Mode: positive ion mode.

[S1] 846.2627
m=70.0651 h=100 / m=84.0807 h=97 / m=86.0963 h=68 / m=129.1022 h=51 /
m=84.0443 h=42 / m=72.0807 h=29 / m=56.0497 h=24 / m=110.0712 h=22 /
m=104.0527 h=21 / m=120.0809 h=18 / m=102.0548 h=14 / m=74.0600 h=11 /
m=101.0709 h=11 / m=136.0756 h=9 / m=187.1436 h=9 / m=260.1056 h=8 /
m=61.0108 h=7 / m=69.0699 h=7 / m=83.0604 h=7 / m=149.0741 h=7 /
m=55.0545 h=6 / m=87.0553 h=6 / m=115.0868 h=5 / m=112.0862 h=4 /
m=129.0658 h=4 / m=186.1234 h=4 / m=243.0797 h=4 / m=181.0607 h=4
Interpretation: Small ions: 136.0756 C8H10NO+, 110.0712 C5H8N3+, 102.0548 C4H8NO2+, 101.0709 C4H9N2O+, 87.0553 C3H7N2O+, 86.0963 C5H12N+, 84.0807 C5H10N+, 84.0443 C4H6NO+, 83.0604 C4H7N2+, 74.0600 C3H8NO+, 72.0807 C4H10N+, 70.0651 C4H8N+, 69.0699 C5H9+, 56.0497 C3H6N+, 55.0545 C4H7+. Commonly read as 110.0712 (histidine immonium), 86.0963 (leucine or isoleucine immonium), 84.0807 (lysine or pipecolate immonium), though other structures fit. No formula scored well. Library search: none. RT 4.7 min.

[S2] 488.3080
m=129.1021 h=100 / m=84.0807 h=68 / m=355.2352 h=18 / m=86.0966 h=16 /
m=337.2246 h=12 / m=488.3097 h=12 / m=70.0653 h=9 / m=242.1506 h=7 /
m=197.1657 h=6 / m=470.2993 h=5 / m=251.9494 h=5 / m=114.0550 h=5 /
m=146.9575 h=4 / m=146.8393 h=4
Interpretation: Small ions: 86.0966 C5H12N+, 84.0807 C5H10N+, 70.0653 C4H8N+. Commonly read as 86.0966 (leucine or isoleucine immonium), 84.0807 (lysine or pipecolate immonium), though other structures fit. No formula scored well. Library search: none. RT 3.8 min.

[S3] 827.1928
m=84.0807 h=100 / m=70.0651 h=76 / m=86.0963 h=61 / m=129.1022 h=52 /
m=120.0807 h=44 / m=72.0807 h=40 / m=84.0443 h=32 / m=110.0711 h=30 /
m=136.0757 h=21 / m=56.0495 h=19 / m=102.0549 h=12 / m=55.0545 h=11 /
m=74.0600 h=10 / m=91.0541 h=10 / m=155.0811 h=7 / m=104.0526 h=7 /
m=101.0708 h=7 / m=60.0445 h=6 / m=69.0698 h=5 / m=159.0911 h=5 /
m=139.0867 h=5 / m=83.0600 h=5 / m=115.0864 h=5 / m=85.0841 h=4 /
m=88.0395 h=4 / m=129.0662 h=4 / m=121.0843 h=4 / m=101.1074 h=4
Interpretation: Small ions: 159.0911 C10H11N2+, 136.0757 C8H10NO+, 110.0711 C5H8N3+, 102.0549 C4H8NO2+, 101.0708 C4H9N2O+, 91.0541 C7H7+, 86.0963 C5H12N+, 84.0807 C5H10N+, 84.0443 C4H6NO+, 74.0600 C3H8NO+, 72.0807 C4H10N+, 70.0651 C4H8N+, 69.0698 C5H9+, 60.0445 C2H6NO+, 56.0495 C3H6N+, 55.0545 C4H7+. Commonly read as 136.0757 (tyrosine immonium), 110.0711 (histidine immonium), 86.0963 (leucine or isoleucine immonium), though other structures fit. No formula scored well. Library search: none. RT 4.7 min.

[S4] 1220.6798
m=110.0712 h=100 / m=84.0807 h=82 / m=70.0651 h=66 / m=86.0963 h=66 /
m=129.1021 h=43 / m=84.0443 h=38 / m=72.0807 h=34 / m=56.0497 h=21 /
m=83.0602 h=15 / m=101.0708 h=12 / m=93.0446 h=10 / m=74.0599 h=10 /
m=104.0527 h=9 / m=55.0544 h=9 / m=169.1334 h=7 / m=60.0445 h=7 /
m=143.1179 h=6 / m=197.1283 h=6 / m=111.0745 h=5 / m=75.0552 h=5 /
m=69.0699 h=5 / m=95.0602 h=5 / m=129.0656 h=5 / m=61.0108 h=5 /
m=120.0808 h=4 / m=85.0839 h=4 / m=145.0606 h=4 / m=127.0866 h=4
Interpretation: Small ions: 169.1334 C9H17N2O+, 143.1179 C7H15N2O+, 110.0712 C5H8N3+, 101.0708 C4H9N2O+, 93.0446 C5H5N2+, 86.0963 C5H12N+, 84.0807 C5H10N+, 84.0443 C4H6NO+, 83.0602 C4H7N2+, 75.0552 C2H7N2O+, 74.0599 C3H8NO+, 72.0807 C4H10N+, 70.0651 C4H8N+, 60.0445 C2H6NO+, 56.0497 C3H6N+, 55.0544 C4H7+. Commonly read as 110.0712 (histidine immonium), 86.0963 (leucine or isoleucine immonium), 84.0807 (lysine or pipecolate immonium), though other structures fit. No formula scored well. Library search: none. RT 4.3 min.

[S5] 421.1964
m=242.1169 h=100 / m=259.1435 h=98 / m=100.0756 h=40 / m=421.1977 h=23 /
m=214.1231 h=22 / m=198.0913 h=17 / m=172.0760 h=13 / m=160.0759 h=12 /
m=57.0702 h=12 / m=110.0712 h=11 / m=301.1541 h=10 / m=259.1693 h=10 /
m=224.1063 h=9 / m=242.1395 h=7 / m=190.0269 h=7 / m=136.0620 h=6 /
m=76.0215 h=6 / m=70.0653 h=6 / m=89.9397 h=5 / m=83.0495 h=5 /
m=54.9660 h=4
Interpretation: Best ion formula, uncertain: C21H29N2O7+. Confidence 0.54. RT 4.0 min.
Peaks:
  421.1977 C21H29N2O7+ precursor
  301.1541 C17H21N2O3+
  259.1693 C17H23O2+
  259.1435 C15H19N2O2+
  242.1169 C15H16NO2+
  224.1063 C15H14NO+
  214.1231 C14H16NO+
  198.0913 C13H12NO+
  172.0760 C11H10NO+
  160.0759 C10H10NO+
  100.0756 C5H10NO+
  83.0495 C5H7O+
  70.0653 C4H8N+
  57.0702 C4H9+

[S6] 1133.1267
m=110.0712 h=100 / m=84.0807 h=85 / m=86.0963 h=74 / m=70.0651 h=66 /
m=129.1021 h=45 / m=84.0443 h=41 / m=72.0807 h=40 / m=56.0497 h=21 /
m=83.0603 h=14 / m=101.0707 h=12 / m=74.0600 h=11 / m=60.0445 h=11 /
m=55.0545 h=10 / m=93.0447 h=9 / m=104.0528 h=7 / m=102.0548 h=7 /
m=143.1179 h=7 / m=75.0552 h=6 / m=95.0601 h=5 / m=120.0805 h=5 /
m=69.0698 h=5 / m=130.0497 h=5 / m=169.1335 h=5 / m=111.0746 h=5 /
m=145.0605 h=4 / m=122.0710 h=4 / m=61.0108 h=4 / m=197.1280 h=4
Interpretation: Small ions: 143.1179 C7H15N2O+, 130.0497 C5H8NO3+, 110.0712 C5H8N3+, 102.0548 C4H8NO2+, 101.0707 C4H9N2O+, 95.0601 C5H7N2+, 93.0447 C5H5N2+, 86.0963 C5H12N+, 84.0807 C5H10N+, 84.0443 C4H6NO+, 83.0603 C4H7N2+, 75.0552 C2H7N2O+, 74.0600 C3H8NO+, 72.0807 C4H10N+, 70.0651 C4H8N+, 69.0698 C5H9+, 60.0445 C2H6NO+, 56.0497 C3H6N+, 55.0545 C4H7+. Commonly read as 110.0712 (histidine immonium), 86.0963 (leucine or isoleucine immonium), 84.0807 (lysine or pipecolate immonium), though other structures fit. No formula scored well. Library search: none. RT 4.5 min.

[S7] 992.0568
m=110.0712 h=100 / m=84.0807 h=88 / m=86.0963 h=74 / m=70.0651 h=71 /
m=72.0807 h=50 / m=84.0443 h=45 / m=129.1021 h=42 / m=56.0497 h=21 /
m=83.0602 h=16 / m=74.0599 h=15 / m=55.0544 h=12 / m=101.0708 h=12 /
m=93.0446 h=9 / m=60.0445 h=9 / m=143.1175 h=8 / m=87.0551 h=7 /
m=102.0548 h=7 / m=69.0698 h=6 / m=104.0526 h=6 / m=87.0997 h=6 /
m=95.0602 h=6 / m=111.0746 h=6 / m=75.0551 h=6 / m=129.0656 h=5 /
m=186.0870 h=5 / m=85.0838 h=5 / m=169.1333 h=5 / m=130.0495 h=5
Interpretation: Small ions: 143.1175 C7H15N2O+, 129.0656 C5H9N2O2+, 110.0712 C5H8N3+, 102.0548 C4H8NO2+, 101.0708 C4H9N2O+, 95.0602 C5H7N2+, 93.0446 C5H5N2+, 87.0551 C3H7N2O+, 86.0963 C5H12N+, 84.0807 C5H10N+, 84.0443 C4H6NO+, 83.0602 C4H7N2+, 75.0551 C2H7N2O+, 74.0599 C3H8NO+, 72.0807 C4H10N+, 70.0651 C4H8N+, 69.0698 C5H9+, 60.0445 C2H6NO+, 56.0497 C3H6N+, 55.0544 C4H7+. Commonly read as 110.0712 (histidine immonium), 86.0963 (leucine or isoleucine immonium), 84.0807 (lysine or pipecolate immonium), though other structures fit. No formula scored well. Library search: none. RT 4.2 min.

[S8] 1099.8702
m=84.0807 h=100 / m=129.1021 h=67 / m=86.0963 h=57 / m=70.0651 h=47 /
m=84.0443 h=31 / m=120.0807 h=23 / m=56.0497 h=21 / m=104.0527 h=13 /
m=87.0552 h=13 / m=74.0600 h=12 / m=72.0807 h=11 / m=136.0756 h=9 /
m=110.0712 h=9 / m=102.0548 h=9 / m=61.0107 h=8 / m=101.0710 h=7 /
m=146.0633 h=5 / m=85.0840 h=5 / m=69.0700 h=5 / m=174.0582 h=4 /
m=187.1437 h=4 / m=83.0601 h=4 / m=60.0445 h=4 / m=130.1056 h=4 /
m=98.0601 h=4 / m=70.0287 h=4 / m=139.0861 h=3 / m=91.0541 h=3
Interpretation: Small ions: 136.0756 C8H10NO+, 110.0712 C5H8N3+, 102.0548 C4H8NO2+, 101.0710 C4H9N2O+, 87.0552 C3H7N2O+, 86.0963 C5H12N+, 84.0807 C5H10N+, 84.0443 C4H6NO+, 74.0600 C3H8NO+, 72.0807 C4H10N+, 70.0651 C4H8N+, 56.0497 C3H6N+. Commonly read as 86.0963 (leucine or isoleucine immonium), 84.0807 (lysine or pipecolate immonium), 84.0443 (glutamate or glutamine fragment), though other structures fit. No formula scored well. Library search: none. RT 4.6 min.

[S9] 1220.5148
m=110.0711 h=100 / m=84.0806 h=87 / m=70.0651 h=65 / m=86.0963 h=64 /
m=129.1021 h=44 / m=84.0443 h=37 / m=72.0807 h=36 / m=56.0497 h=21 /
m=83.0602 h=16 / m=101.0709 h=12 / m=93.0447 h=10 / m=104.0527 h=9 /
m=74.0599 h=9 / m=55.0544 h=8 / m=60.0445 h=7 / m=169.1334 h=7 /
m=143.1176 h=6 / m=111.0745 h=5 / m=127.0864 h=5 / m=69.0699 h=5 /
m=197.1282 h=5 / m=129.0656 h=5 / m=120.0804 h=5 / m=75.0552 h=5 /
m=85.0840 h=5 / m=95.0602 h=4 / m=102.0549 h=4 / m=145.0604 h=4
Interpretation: Small ions: 169.1334 C9H17N2O+, 143.1176 C7H15N2O+, 127.0864 C6H11N2O+, 110.0711 C5H8N3+, 101.0709 C4H9N2O+, 93.0447 C5H5N2+, 86.0963 C5H12N+, 84.0806 C5H10N+, 84.0443 C4H6NO+, 83.0602 C4H7N2+, 74.0599 C3H8NO+, 72.0807 C4H10N+, 70.0651 C4H8N+, 69.0699 C5H9+, 60.0445 C2H6NO+, 56.0497 C3H6N+, 55.0544 C4H7+. Commonly read as 110.0711 (histidine immonium), 86.0963 (leucine or isoleucine immonium), 84.0806 (lysine or pipecolate immonium), though other structures fit. No formula scored well. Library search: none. RT 4.1 min.

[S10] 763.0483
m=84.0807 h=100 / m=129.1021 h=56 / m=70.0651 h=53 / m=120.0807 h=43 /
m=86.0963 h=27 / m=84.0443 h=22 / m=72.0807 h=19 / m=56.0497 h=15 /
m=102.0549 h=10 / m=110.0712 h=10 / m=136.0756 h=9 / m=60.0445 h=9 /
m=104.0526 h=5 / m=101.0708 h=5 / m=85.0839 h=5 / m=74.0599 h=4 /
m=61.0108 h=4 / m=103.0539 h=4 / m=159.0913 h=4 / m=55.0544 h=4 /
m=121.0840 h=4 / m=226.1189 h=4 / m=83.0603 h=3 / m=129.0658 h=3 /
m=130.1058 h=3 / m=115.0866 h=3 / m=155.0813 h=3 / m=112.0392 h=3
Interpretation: Small ions: 136.0756 C8H10NO+, 110.0712 C5H8N3+, 102.0549 C4H8NO2+, 101.0708 C4H9N2O+, 86.0963 C5H12N+, 84.0807 C5H10N+, 84.0443 C4H6NO+, 72.0807 C4H10N+, 70.0651 C4H8N+, 60.0445 C2H6NO+, 56.0497 C3H6N+. Commonly read as 86.0963 (leucine or isoleucine immonium), 84.0807 (lysine or pipecolate immonium), 84.0443 (glutamate or glutamine fragment), though other structures fit. No formula scored well. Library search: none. RT 4.3 min.

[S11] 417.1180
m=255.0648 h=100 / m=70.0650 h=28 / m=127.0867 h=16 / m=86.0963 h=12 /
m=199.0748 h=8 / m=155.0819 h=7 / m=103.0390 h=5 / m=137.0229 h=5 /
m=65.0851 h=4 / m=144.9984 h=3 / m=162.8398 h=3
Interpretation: Losses from the precursor: C6H10O5 to 255.0648. Small ions: 127.0867 C6H11N2O+, 103.0390 C4H7O3+, 86.0963 C5H12N+, 70.0650 C4H8N+. Commonly read as 70.0650 (proline immonium), though other structures fit. Ranked ion formulas (unconfirmed): C14H21N6O7S+ (90% of fragment height). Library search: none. RT 3.9 min.

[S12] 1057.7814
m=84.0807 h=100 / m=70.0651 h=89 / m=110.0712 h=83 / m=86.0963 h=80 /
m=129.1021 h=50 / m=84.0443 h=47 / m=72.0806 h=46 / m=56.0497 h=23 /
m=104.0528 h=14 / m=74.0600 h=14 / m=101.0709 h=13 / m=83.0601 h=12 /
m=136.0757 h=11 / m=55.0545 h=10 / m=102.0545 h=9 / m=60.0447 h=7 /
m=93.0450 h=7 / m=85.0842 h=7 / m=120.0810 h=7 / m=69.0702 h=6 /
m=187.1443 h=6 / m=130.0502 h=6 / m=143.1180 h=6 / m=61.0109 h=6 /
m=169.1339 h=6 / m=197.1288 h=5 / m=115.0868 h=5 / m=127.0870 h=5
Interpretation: Small ions: 169.1339 C9H17N2O+, 143.1180 C7H15N2O+, 136.0757 C8H10NO+, 130.0502 C5H8NO3+, 127.0870 C6H11N2O+, 115.0868 C5H11N2O+, 110.0712 C5H8N3+, 102.0545 C4H8NO2+, 101.0709 C4H9N2O+, 93.0450 C5H5N2+, 86.0963 C5H12N+, 84.0807 C5H10N+, 84.0443 C4H6NO+, 83.0601 C4H7N2+, 74.0600 C3H8NO+, 72.0806 C4H10N+, 70.0651 C4H8N+, 69.0702 C5H9+, 60.0447 C2H6NO+, 56.0497 C3H6N+, 55.0545 C4H7+. Commonly read as 110.0712 (histidine immonium), 86.0963 (leucine or isoleucine immonium), 84.0807 (lysine or pipecolate immonium), though other structures fit. No formula scored well. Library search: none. RT 4.6 min.

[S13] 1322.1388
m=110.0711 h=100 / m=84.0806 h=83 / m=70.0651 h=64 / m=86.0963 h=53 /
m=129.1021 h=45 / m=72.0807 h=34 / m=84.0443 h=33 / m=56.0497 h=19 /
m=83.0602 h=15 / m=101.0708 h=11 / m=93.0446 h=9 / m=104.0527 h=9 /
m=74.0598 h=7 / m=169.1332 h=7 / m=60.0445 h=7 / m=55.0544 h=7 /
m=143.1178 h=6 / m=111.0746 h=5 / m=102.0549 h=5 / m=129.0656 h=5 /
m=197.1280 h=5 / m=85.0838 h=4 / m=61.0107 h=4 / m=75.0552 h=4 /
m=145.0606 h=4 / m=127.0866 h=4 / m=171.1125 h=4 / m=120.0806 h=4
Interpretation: Small ions: 169.1332 C9H17N2O+, 143.1178 C7H15N2O+, 110.0711 C5H8N3+, 101.0708 C4H9N2O+, 93.0446 C5H5N2+, 86.0963 C5H12N+, 84.0806 C5H10N+, 84.0443 C4H6NO+, 83.0602 C4H7N2+, 74.0598 C3H8NO+, 72.0807 C4H10N+, 70.0651 C4H8N+, 60.0445 C2H6NO+, 56.0497 C3H6N+, 55.0544 C4H7+. Commonly read as 110.0711 (histidine immonium), 86.0963 (leucine or isoleucine immonium), 84.0806 (lysine or pipecolate immonium), though other structures fit. No formula scored well. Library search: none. RT 4.2 min.

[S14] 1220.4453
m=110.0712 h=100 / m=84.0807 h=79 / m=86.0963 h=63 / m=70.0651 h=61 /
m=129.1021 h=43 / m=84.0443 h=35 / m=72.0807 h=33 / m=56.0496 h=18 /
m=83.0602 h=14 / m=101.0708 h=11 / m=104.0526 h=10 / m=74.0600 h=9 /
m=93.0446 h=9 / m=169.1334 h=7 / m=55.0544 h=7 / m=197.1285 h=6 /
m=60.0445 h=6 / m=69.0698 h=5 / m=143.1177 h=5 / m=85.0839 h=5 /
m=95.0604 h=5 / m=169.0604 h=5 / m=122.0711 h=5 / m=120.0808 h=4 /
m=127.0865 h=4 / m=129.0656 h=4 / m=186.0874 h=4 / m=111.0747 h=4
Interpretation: Small ions: 169.1334 C9H17N2O+, 143.1177 C7H15N2O+, 110.0712 C5H8N3+, 101.0708 C4H9N2O+, 93.0446 C5H5N2+, 86.0963 C5H12N+, 84.0807 C5H10N+, 84.0443 C4H6NO+, 83.0602 C4H7N2+, 74.0600 C3H8NO+, 72.0807 C4H10N+, 70.0651 C4H8N+, 69.0698 C5H9+, 60.0445 C2H6NO+, 56.0496 C3H6N+, 55.0544 C4H7+. Commonly read as 110.0712 (histidine immonium), 86.0963 (leucine or isoleucine immonium), 84.0807 (lysine or pipecolate immonium), though other structures fit. No formula scored well. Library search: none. RT 4.6 min.

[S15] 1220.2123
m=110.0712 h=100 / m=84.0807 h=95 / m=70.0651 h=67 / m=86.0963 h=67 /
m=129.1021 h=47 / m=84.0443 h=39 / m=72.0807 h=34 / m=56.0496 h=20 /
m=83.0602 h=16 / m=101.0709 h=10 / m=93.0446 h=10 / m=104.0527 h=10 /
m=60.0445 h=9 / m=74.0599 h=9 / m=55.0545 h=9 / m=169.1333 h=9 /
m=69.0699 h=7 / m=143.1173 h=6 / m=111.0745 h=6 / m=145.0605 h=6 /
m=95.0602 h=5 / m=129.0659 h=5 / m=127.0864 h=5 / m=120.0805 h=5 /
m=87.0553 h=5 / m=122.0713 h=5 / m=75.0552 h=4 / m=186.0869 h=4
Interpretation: Small ions: 169.1333 C9H17N2O+, 145.0605 C5H9N2O3+, 129.0659 C5H9N2O2+, 110.0712 C5H8N3+, 101.0709 C4H9N2O+, 95.0602 C5H7N2+, 93.0446 C5H5N2+, 86.0963 C5H12N+, 84.0807 C5H10N+, 84.0443 C4H6NO+, 83.0602 C4H7N2+, 74.0599 C3H8NO+, 72.0807 C4H10N+, 70.0651 C4H8N+, 69.0699 C5H9+, 60.0445 C2H6NO+, 56.0496 C3H6N+, 55.0545 C4H7+. Commonly read as 110.0712 (histidine immonium), 86.0963 (leucine or isoleucine immonium), 84.0807 (lysine or pipecolate immonium), though other structures fit. No formula scored well. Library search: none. RT 4.5 min.

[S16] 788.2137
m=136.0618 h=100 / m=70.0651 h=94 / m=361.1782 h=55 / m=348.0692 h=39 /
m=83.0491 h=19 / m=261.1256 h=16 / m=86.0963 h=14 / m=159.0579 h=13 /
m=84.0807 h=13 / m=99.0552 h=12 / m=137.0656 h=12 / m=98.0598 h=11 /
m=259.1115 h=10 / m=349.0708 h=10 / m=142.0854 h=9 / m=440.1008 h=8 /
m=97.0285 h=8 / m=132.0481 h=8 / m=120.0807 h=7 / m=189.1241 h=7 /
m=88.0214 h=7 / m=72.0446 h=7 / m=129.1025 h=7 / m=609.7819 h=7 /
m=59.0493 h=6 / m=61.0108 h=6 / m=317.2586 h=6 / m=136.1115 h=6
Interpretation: Small ions: 136.1115 C9H14N+, 136.0618 C5H6N5+, 99.0552 C4H7N2O+, 98.0598 C5H8NO+, 97.0285 C5H5O2+, 86.0963 C5H12N+, 84.0807 C5H10N+, 83.0491 C5H7O+, 72.0446 C3H6NO+, 70.0651 C4H8N+, 59.0493 C3H7O+. Commonly read as 136.0618 (protonated adenine), 70.0651 (proline immonium), though other structures fit. No formula scored well. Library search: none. RT 3.9 min.

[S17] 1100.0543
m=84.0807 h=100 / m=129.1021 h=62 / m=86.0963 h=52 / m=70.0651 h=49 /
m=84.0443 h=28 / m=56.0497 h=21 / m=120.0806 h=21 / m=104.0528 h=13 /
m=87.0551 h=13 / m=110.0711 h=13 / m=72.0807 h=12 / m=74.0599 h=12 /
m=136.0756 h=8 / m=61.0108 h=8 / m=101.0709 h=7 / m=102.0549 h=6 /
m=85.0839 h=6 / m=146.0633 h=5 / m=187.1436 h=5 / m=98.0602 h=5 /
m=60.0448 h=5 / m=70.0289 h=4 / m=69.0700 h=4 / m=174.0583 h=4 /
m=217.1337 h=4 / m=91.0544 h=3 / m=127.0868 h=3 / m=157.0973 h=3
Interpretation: Small ions: 136.0756 C8H10NO+, 110.0711 C5H8N3+, 102.0549 C4H8NO2+, 101.0709 C4H9N2O+, 87.0551 C3H7N2O+, 86.0963 C5H12N+, 84.0807 C5H10N+, 84.0443 C4H6NO+, 74.0599 C3H8NO+, 72.0807 C4H10N+, 70.0651 C4H8N+, 56.0497 C3H6N+. Commonly read as 86.0963 (leucine or isoleucine immonium), 84.0807 (lysine or pipecolate immonium), 84.0443 (glutamate or glutamine fragment), though other structures fit. No formula scored well. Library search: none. RT 4.6 min.

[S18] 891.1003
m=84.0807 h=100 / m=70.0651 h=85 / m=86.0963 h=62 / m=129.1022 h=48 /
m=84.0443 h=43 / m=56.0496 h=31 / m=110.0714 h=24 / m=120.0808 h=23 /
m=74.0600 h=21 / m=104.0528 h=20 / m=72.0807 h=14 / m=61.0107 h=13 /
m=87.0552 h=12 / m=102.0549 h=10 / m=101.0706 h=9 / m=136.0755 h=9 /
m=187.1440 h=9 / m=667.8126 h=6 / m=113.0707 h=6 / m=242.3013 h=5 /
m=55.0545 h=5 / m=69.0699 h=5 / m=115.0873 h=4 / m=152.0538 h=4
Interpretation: Small ions: 136.0755 C8H10NO+, 113.0707 C5H9N2O+, 110.0714 C5H8N3+, 102.0549 C4H8NO2+, 101.0706 C4H9N2O+, 87.0552 C3H7N2O+, 86.0963 C5H12N+, 84.0807 C5H10N+, 84.0443 C4H6NO+, 74.0600 C3H8NO+, 72.0807 C4H10N+, 70.0651 C4H8N+, 56.0496 C3H6N+. Commonly read as 110.0714 (histidine immonium), 86.0963 (leucine or isoleucine immonium), 84.0807 (lysine or pipecolate immonium), though other structures fit. No formula scored well. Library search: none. RT 4.5 min.

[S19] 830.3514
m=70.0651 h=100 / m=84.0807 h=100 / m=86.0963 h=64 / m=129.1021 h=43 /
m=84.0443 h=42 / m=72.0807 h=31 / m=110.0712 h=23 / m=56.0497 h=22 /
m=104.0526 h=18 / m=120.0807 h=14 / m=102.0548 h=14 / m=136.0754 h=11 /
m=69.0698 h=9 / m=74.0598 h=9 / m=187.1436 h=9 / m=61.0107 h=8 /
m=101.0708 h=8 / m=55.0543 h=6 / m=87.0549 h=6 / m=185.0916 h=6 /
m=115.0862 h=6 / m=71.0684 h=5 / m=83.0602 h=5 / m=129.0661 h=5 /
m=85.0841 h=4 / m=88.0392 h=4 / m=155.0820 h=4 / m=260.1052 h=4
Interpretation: Small ions: 136.0754 C8H10NO+, 115.0862 C5H11N2O+, 110.0712 C5H8N3+, 102.0548 C4H8NO2+, 101.0708 C4H9N2O+, 87.0549 C3H7N2O+, 86.0963 C5H12N+, 84.0807 C5H10N+, 84.0443 C4H6NO+, 83.0602 C4H7N2+, 74.0598 C3H8NO+, 72.0807 C4H10N+, 70.0651 C4H8N+, 69.0698 C5H9+, 56.0497 C3H6N+, 55.0543 C4H7+. Commonly read as 110.0712 (histidine immonium), 86.0963 (leucine or isoleucine immonium), 84.0807 (lysine or pipecolate immonium), though other structures fit. No formula scored well. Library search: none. RT 4.5 min.

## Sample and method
Source: Mus musculus
MS platform: Q Exactive
Study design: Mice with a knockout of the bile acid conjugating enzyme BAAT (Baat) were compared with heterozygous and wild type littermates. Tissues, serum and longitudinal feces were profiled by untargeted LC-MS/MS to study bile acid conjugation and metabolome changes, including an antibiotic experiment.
Sample: extract: 70% methanol; material: liver
Project: BAAT knockout mouse metabolome
